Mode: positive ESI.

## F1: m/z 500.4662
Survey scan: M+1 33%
strong (>30%): 500.4663 [precursor]
medium (5-30%): 244.2266 [C14H30NO2+] 283.2627 [C18H35O2+]
weak (<5%): 438.4294 [C28H56NO2+] 455.2184 381.1840 90.9768
Result: Best ion formula, uncertain: C30H62NO4+. A better scan would help confirm this. Confidence 0.75. Retention 275 s. Energy setting: 25.

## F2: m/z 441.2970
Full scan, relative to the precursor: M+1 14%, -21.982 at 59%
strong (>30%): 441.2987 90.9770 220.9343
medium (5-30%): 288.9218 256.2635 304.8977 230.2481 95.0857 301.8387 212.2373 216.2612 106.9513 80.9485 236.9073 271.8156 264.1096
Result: Composition C26H42NaO4+; not identified further. This ion alone may not settle the call. Some main peaks are unassigned, so the spectrum may be mixed. Retention 274 s. Energy setting: 25.

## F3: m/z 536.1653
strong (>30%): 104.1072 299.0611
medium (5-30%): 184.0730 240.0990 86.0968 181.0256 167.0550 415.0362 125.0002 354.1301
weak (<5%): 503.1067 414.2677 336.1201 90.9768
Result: Reads as siloxane background ion. A better scan would help confirm this. Confidence 0.93. The spectrum may be mixed. Retention 277 s. Energy setting: 25.

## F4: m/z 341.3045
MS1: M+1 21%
strong (>30%): 341.3049 [precursor]
medium (5-30%): 95.0859 [C7H11+] 85.1015 [C6H13+] 97.1015 [C7H13+] 81.0703 [C6H9+] 90.9770 109.1015 [C8H13+] 299.0615 83.0858 [C6H11+]
weak (<5%): 123.1169 [C9H15+] 80.9482 111.1169 [C8H15+] 285.2790 [C18H37O2+] 204.9555 299.2578 [C18H35O3+] 164.9226 301.8409 232.9095 170.9571 267.2674 [C18H35O+] 178.9010 137.1316 [C10H17+] 152.9469 146.9115 99.1176 [C7H15+] 125.0955 [C8H13O+] 103.0753 [C5H11O2+] 89.0600 285.0062 245.2261 [C18H29+] 326.3049 121.1014 [C9H13+] 125.1322 [C9H17+] 105.0698 [C8H9+] 189.1658 85.0288 [C4H5O2+]
Result: Probably MG 18:0, C21H42O4, as [M+H-H2O]+. Confidence 0.80. Retention 273 s. Energy setting: 25.

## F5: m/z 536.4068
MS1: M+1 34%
strong (>30%): 536.4067 [precursor]
medium (5-30%): 104.1072 [C5H14NO+] 240.0990 [C8H19NO5P+] 184.0730 [C5H15NO4P+] 299.0613 86.0968 [C5H12N+] 181.0259 [C5H10O5P+]
weak (<5%): 124.9998 [C2H6O4P+] 415.0367 167.0551 495.2338
Result: Tentatively the lipid LPC O-20:1 (C28H58NO6P, [M+H]+). Confidence 0.56. Retention 275 s. Energy setting: 25.

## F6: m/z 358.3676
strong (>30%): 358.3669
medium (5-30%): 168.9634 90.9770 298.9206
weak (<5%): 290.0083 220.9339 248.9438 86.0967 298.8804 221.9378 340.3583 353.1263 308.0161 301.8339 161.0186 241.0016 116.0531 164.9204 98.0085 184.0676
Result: Fragments with one fitting formula: 86.0967 C5H12N+. Possible markers: 86.0967 (leucine or isoleucine immonium). The spectrum may be mixed. Retention 276 s. Energy setting: 25.

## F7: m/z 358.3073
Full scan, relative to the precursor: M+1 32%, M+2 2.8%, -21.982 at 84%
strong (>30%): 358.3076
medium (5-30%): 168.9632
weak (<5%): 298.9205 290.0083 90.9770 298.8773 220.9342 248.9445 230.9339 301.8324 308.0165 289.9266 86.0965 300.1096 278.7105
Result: Composition C22H41NNaO+; not identified further. This ion alone may not settle the call. Retention 275 s. Energy setting: 25.

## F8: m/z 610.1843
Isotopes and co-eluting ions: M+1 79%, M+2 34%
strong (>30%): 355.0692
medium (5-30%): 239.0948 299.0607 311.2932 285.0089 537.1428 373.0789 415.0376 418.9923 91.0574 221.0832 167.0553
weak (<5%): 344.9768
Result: Reads as siloxane background ion. Confidence 0.95. Retention 274 s. Energy setting: 25.

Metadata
Sample origin: Homo sapiens
Instrument: ABI Sciex 6600 TripleTOF
This injection: genotype: circLARP2 knockout; material: Cultured cells; strain: PLC/PRF/5 (PLC) hepatocellular carcinoma cell line; chromatography: HILIC; ACQUITY UPLC BEH Amide (100 x 2.1mm,1.7um)
Project: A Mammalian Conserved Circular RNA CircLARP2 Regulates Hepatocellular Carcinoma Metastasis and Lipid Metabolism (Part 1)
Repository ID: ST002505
